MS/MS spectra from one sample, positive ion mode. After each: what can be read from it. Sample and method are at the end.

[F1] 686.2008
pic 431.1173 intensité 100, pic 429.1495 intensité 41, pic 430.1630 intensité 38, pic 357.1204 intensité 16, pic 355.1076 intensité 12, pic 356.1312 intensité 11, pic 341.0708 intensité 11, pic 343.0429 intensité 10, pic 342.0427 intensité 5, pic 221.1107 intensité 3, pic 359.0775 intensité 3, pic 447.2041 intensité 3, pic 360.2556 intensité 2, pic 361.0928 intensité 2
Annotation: Reads as siloxane background ion. This scan alone may not settle the call. It comes off at 22.0 min.

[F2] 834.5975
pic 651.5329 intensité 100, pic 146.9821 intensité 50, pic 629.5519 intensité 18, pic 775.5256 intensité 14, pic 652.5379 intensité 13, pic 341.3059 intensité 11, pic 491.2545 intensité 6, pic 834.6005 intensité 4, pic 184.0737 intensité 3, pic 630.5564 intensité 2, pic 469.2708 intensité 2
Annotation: Main product ions: 775.5256 C43H77NaO8P+, 629.5519 C41H73O4+, 491.2545 C25H41NaO6P+, 341.3059 C21H41O3+, 146.9821 C2H5NaO4P+. Best ion formula, uncertain: C46H86NNaO8P+. It comes off at 22.0 min.

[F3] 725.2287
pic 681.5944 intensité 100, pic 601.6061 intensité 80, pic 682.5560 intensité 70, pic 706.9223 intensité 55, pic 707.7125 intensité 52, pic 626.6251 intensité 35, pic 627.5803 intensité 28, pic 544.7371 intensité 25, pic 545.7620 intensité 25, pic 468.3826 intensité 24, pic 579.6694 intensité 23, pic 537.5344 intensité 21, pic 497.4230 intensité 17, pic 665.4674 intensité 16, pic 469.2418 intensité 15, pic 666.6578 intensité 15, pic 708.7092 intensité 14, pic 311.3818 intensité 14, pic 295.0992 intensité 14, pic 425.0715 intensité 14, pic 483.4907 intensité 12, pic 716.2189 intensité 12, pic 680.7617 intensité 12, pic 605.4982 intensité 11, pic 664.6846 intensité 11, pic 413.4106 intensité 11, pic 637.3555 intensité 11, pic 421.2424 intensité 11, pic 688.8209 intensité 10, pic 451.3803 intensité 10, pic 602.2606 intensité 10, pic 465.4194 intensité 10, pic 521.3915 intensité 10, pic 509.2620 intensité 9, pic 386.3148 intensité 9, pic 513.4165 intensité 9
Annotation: Best ion formula, uncertain: C33H41O18+. Some main peaks are unassigned, so the spectrum may be mixed. It comes off at 22.0 min.

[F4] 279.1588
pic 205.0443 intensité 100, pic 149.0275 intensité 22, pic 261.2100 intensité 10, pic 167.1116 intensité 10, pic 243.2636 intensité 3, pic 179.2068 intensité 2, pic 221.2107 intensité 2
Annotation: Best ion formula, uncertain: C16H23O4+. Some main peaks are unassigned, so the spectrum may be mixed. It comes off at 22.1 min.

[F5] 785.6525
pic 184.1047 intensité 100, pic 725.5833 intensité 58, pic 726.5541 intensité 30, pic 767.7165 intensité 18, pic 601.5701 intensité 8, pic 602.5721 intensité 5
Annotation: Composition C45H90N2O6P+; not identified further. Some main peaks are unassigned, so the spectrum may be mixed. It comes off at 22.2 min.

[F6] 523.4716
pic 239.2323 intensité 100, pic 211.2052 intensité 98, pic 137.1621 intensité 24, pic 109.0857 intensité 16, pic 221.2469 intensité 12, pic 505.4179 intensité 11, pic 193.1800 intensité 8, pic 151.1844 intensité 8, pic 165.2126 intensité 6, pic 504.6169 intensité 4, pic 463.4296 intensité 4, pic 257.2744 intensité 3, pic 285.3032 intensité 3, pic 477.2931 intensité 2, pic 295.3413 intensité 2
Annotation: Best ion formula, uncertain: C33H63O4+. It comes off at 22.2 min.

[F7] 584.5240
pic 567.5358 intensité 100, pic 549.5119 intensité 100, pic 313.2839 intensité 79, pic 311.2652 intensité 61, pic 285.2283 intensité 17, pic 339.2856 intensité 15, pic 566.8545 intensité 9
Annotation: Best ion formula, uncertain: C35H70NO5+. Some main peaks are unassigned, so the spectrum may be mixed. It comes off at 22.3 min.

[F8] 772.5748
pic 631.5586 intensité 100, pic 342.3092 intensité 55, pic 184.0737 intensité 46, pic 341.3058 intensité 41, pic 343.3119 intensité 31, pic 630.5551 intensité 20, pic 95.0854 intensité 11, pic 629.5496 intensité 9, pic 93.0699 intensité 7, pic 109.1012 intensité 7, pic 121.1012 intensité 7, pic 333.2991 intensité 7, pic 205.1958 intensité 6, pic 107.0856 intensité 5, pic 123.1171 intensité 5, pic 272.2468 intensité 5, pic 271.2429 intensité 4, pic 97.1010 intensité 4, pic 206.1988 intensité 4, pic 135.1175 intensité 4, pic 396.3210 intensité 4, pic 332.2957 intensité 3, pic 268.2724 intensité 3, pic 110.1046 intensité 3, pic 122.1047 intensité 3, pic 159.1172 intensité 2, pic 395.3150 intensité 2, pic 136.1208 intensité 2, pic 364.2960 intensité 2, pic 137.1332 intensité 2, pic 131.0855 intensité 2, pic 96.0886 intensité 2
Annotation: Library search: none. No confident formula. Mass differences fit C2H8NO4P to 631.5586. Small ions: 121.1012 C9H13+, 109.1012 C8H13+, 107.0856 C8H11+, 95.0854 C7H11+, 93.0699 C7H9+. It comes off at 22.3 min.

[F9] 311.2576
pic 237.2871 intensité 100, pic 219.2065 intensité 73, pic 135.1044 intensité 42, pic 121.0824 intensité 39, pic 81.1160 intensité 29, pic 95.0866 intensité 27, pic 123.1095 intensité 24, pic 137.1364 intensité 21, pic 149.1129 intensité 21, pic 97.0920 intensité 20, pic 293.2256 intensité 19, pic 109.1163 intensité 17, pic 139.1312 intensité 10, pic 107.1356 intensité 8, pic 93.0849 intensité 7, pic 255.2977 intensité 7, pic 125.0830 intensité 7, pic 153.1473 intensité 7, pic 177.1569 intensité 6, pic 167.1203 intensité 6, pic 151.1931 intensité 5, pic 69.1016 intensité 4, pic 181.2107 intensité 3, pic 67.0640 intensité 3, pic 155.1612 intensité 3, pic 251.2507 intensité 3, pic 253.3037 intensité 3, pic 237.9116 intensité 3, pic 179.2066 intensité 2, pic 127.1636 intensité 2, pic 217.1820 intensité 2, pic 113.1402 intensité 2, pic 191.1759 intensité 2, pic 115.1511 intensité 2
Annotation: Best ion formula, uncertain: C19H35O3+. This scan alone may not settle the call. Some main peaks are unassigned, so the spectrum may be mixed. It comes off at 22.3 min.

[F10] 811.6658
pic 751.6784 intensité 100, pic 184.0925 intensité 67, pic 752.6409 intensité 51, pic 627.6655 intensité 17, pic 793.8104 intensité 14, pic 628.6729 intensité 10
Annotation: Best ion formula, uncertain: C47H92N2O6P+. This scan alone may not settle the call. It comes off at 22.3 min.

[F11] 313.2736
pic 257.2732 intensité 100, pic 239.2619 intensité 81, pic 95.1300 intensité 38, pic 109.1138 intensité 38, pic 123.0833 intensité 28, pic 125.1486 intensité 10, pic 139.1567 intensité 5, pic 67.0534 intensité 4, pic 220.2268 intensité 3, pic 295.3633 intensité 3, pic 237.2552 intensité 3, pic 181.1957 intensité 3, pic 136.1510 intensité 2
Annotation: Best ion formula, uncertain: C19H37O3+. This scan alone may not settle the call. Some main peaks are unassigned, so the spectrum may be mixed. It comes off at 22.5 min.

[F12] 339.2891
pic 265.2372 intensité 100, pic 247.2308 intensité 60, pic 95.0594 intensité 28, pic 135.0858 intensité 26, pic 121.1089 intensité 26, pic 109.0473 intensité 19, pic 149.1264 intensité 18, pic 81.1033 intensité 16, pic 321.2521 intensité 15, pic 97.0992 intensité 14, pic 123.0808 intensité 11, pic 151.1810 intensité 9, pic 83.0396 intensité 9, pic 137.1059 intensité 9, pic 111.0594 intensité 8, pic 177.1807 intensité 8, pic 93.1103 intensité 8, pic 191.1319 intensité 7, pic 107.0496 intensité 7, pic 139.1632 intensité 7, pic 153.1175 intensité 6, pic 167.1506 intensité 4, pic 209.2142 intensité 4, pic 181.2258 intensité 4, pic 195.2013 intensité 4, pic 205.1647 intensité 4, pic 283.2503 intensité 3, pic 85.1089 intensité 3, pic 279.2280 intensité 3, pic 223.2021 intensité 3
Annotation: Composition C21H39O3+; not identified further. This scan alone may not settle the call. Some main peaks are unassigned, so the spectrum may be mixed. It comes off at 22.6 min.

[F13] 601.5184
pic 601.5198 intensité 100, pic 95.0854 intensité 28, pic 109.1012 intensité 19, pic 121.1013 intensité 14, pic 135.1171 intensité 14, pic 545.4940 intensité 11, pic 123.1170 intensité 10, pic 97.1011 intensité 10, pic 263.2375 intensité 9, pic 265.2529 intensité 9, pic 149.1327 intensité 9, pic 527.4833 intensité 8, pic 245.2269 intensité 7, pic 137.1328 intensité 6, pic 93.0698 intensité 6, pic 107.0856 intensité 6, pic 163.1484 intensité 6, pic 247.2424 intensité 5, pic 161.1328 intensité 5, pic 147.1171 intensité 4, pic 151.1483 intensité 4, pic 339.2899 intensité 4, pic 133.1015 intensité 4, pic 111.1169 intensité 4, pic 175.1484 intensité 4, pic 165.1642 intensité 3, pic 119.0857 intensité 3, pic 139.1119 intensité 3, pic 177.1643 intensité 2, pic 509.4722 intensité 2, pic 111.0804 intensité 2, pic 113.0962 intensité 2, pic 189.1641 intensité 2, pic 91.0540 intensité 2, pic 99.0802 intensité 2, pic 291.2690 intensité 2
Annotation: Main product ions: 545.4940 C36H65O3+, 135.1171 C10H15+, 123.1170 C9H15+, 121.1013 C9H13+, 109.1012 C8H13+, 95.0854 C7H11+. Best ion formula, uncertain: C39H69O4+. It comes off at 22.7 min.

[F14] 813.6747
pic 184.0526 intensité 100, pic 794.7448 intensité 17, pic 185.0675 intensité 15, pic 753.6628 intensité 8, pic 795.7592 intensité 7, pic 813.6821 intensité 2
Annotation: A weak lead: SM 42:3;O2, C47H91N2O6P, [M+H]+. What was isolated is the M+2 isotope of that ion. It comes off at 22.7 min.

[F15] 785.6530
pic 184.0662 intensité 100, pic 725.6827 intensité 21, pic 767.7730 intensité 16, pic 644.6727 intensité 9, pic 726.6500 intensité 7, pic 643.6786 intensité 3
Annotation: Composition C45H90N2O6P+; not identified further. This scan alone may not settle the call. It comes off at 22.7 min.

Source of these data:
Sample origin: Homo sapiens
MS platform: LTQ Orbitrap Velos
Study design: Human hepatocarcinoma cells (Huh7) were infected with Ebola virus or mock-treated and sampled over a 0-72 h time course for lipidomics. The design compares infected cells with time-matched mock controls.
Extract: chloroform/methanol lipid phase (MPLEx)
Method: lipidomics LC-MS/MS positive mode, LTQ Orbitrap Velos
Material: hepatocarcinoma cell line cells
Treatment: mock infection (no virus)
Time: 48 h
Dataset: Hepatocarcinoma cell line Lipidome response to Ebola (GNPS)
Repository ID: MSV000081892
